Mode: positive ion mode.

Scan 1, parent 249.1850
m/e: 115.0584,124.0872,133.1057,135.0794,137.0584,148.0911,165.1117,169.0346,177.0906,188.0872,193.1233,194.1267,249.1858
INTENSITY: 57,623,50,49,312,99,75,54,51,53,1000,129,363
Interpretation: Neutral losses: C4H8 to 193.1233. Retention 8.4 min.

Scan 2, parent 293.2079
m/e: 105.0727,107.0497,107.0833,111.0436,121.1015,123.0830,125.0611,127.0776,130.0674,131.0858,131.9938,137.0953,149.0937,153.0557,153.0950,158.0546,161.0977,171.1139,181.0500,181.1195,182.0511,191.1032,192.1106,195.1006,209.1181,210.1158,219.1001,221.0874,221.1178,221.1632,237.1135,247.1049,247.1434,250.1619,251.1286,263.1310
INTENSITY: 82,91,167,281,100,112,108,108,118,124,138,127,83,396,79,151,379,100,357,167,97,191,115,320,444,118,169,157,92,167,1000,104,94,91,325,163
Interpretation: No confident match or formula. Retention 8.5 min.

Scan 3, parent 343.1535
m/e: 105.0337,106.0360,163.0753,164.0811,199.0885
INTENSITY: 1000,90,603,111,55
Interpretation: Tentatively Di(propylene glycol) dibenzoate, CC(COCC(C)OC(=O)c1ccccc1)OC(=O)c1ccccc1 (C20H22O5, [M+H]+). Confidence 0.51. Retention 8.6 min.
Peak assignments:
163.0753: C10H11O2+
105.0337: C7H5O+
Chance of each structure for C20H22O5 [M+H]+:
Di(propylene glycol) dibenzoate, CC(COCC(C)OC(=O)c1ccccc1)OC(=O)c1ccccc1 (0.51)
2-(2-benzoyloxypropoxy)propyl benzoate, CC(COC(=O)c1ccccc1)OCC(C)OC(=O)c1ccccc1 (0.11)
3-(3-benzoyloxypropoxy)propyl benzoate, O=C(OCCCOCCCOC(=O)c1ccccc1)c1ccccc1 (0.07)
2-(1-benzoyloxypropan-2-yloxy)propyl benzoate, CC(COC(=O)c1ccccc1)OC(C)COC(=O)c1ccccc1 (0.06)
other (0.25)

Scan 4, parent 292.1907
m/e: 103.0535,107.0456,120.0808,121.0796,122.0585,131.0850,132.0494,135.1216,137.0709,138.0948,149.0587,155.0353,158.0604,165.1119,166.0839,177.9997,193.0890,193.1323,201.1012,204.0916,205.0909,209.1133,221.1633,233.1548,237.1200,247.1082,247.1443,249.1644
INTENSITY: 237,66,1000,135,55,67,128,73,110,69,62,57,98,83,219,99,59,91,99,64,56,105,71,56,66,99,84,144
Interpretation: [M+H]+ of C17H25NO3; probably Phe-C8:0, CCCCCCCC(=O)NC(Cc1ccccc1)C(=O)O or a near isomer. Confidence 0.75. Retention 8.6 min.
Peak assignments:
158.0604: C10H8NO+
149.0587: C9H9O2+
131.0850: C10H11+
120.0808: C8H10N+
103.0535: C8H7+
Chance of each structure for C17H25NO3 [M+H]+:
Phe-C8:0, CCCCCCCC(=O)NC(Cc1ccccc1)C(=O)O (0.43)
2-(5,5-dimethylhexanoylamino)-3-phenylpropanoic acid, CC(C)(C)CCCC(=O)NC(Cc1ccccc1)C(=O)O (0.05)
other (0.52)

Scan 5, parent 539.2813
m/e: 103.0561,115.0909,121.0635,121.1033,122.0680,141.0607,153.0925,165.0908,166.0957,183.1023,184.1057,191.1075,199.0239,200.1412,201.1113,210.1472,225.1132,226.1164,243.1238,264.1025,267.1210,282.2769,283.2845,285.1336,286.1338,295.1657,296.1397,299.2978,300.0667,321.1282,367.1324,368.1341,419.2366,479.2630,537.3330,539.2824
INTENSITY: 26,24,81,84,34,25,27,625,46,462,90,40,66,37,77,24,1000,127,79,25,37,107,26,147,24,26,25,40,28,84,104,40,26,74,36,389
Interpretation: Ion C26H44NaO10+, likely [M+Na]+ of C26H44O10; structure open. Retention 8.6 min.

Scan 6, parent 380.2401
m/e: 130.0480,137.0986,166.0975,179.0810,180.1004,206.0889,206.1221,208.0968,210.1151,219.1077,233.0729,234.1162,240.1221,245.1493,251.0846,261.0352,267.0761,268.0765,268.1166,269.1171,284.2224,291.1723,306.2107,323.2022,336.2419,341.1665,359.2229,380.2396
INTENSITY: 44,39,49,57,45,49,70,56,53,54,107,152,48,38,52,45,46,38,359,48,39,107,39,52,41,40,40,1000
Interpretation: Tentative composition C19H35NNaO5+. Retention 8.7 min.

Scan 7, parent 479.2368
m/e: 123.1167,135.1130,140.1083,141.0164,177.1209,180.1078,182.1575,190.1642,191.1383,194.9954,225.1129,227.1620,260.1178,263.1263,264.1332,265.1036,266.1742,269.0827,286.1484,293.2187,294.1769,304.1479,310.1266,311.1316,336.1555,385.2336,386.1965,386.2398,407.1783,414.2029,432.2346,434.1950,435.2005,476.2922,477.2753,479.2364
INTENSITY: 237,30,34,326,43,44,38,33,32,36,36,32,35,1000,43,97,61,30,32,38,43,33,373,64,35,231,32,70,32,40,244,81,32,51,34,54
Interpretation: Tentative composition C22H36N2NaO8+. Confidence 0.77. Retention 8.7 min.
Peak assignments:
479.2364: precursor
385.2336: C19H33N2O6+
310.1266: C13H21NNaO6+
266.1742: C15H24NO3+
265.1036: C9H17N2O7+
263.1263: C13H20NaO4+
141.0164: C4H6NaO4+
123.1167: C9H15+

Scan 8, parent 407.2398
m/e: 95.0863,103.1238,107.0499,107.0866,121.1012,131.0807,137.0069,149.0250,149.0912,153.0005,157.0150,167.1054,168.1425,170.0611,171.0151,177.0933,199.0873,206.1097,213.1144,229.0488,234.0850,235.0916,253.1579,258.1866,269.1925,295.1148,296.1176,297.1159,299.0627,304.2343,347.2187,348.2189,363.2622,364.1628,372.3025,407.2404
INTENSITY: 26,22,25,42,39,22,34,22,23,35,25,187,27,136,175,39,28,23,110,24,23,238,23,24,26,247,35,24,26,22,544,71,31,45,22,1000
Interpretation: Tentative composition C21H36NaO6+. This scan alone may not settle the call. Retention 8.7 min.

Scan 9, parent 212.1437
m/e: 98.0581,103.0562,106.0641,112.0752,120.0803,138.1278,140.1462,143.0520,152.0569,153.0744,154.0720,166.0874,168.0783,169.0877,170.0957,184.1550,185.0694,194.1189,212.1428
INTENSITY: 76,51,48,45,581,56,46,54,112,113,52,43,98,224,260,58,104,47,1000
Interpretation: Tentative composition C15H18N+. Confidence 0.54. Retention 8.8 min.
Peak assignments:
212.1428: precursor
170.0957: C12H12N+
169.0877: C12H11N+•
120.0803: C8H10N+
106.0641: C7H8N+
Chance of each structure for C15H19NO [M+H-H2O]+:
pronethalol, CC(C)NCC(O)c1ccc2ccccc2c1 (0.13)
other (0.87)

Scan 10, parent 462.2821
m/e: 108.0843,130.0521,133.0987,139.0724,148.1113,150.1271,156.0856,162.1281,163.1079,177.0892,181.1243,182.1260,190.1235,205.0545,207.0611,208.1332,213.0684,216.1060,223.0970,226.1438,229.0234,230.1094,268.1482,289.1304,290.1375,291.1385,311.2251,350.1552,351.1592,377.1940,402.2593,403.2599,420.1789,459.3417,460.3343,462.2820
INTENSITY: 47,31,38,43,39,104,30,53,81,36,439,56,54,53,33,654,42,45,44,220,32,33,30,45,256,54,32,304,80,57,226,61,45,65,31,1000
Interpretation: Low-mass fragments fit 163.1079 C6H15N2O3+, 162.1281 C11H16N+. Retention 8.9 min.

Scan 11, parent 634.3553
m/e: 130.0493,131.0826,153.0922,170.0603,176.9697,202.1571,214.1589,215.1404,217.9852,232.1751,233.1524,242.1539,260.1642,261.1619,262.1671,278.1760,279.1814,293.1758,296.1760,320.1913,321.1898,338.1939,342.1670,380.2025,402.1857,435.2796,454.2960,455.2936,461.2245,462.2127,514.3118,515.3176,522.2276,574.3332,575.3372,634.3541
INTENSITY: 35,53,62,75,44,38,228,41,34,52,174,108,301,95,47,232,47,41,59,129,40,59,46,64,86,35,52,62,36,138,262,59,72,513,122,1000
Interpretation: Tentative composition C32H53NNaO10+. Confidence 0.56. Retention 8.9 min.
Peak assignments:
634.3541: precursor
574.3332: C30H49NNaO8+
342.1670: C18H25NNaO4+
338.1939: C16H29NNaO5+
321.1898: C15H29O7+
293.1758: C17H25O4+
278.1760: C16H24NO3+
260.1642: C16H22NO2+
242.1539: C16H20NO+
215.1404: C13H20NaO+
214.1589: C15H20N+
202.1571: C12H21NNa+
170.0603: C11H8NO+
130.0493: C5H8NO3+

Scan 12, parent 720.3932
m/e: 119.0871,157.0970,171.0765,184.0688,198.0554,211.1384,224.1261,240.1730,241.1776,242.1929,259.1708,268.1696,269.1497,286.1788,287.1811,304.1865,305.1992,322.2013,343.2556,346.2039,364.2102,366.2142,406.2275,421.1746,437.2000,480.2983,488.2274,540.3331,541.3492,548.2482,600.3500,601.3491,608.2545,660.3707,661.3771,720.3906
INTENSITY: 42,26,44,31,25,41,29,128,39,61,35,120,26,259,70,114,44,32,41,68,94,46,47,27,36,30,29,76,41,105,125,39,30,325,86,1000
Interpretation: Low-mass fragments fit 171.0765 C7H11N2O3+, 157.0970 C7H13N2O2+. Retention 8.9 min.

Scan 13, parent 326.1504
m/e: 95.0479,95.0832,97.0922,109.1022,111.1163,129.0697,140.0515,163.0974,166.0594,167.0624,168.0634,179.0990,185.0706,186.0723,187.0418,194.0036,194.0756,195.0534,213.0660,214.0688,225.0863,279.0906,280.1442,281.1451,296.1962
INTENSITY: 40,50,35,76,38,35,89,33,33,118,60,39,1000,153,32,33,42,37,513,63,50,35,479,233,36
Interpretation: Ion C18H20N3O3+, likely [M+H]+ of C18H19N3O3; structure open. This scan alone may not settle the call. Confidence 0.82. Retention 8.9 min.
Peak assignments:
280.1442: C17H18N3O+
213.0660: C12H9N2O2+
185.0706: C11H9N2O+
109.1022: C8H13+
Chance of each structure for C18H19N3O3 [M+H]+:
CCC(C)C(NC(=O)c1cc2c(cn1)[nH]c1ccccc12)C(=O)O (0.09)
CCC(C)C(NC(=O)c1nccc2c1[nH]c1ccccc12)C(=O)O (in silico) (0.08)
CC(C)CC(NC(=O)c1cc2c(cn1)[nH]c1ccccc12)C(=O)O (0.04)
other (0.79)

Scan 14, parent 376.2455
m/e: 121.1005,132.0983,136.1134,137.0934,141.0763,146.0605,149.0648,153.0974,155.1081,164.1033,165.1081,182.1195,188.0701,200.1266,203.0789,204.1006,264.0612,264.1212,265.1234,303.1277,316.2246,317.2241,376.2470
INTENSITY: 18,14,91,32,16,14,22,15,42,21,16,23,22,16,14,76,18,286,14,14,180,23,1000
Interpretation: Tentative composition C20H35NNaO4+. This scan alone may not settle the call. Confidence 0.77. Retention 9.0 min.
Peak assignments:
376.2470: precursor
316.2246: C18H31NNaO2+
264.1212: C12H19NNaO4+
200.1266: C8H19NNaO3+
146.0605: C9H8NO+
137.0934: C7H14NaO+
121.1005: C9H13+

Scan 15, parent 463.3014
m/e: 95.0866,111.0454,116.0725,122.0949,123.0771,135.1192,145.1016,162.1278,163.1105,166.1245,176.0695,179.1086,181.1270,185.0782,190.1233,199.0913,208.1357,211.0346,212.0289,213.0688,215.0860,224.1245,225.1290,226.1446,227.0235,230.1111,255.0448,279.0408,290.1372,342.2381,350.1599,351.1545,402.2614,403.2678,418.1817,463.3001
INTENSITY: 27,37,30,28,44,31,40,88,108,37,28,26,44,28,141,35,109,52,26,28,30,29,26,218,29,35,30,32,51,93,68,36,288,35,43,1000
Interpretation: Low-mass fragments fit 162.1278 C11H16N+, 145.1016 C11H13+. Retention 9.0 min.

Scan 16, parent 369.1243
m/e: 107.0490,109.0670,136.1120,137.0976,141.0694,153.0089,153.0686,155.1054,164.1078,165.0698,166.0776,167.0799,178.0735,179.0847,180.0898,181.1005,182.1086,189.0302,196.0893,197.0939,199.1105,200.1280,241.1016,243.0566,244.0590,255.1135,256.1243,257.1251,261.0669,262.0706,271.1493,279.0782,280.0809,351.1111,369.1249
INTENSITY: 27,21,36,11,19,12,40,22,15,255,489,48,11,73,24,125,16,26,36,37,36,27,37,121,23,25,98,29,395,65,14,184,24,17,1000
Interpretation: Ion C21H22O4P+, likely [M+H]+ of C21H21O4P; structure open. Likely class: Organic phosphoric acids and derivatives. Confidence 1.00. Retention 9.0 min.
Peak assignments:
369.1249: precursor
279.0782: C14H16O4P+
261.0669: C14H14O3P+
256.1243: C20H16+•
241.1016: C19H13+
189.0302: C7H10O4P+
181.1005: C14H13+
179.0847: C14H11+
166.0776: C13H10+•
165.0698: C13H9+
107.0490: C7H7O+
Chance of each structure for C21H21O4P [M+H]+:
Tri-o-tolyl phosphate, Cc1ccccc1OP(=O)(Oc1ccccc1C)Oc1ccccc1C (0.21)
Tris(4-methylphenyl) phosphate, Cc1ccc(OP(=O)(Oc2ccc(C)cc2)Oc2ccc(C)cc2)cc1 (0.15)
Tri-m-Tolyl Phosphate, Cc1cccc(OP(=O)(Oc2cccc(C)c2)Oc2cccc(C)c2)c1 (0.11)
Cc1ccc(OP(=O)(Oc2cccc(C)c2)Oc2cccc(C)c2)cc1 (0.03)
other (0.50)

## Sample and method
Organism or sample type: Cutibacterium acnes
Mass spectrometer: maXis
Treatment: monoculture
Method: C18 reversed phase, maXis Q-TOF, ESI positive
Setting: anaerobic
Extract: methanol-water (4:1)
Material: culture XAD16 extract
Strain: KPA171202
Medium: BHI with XAD16
Dataset: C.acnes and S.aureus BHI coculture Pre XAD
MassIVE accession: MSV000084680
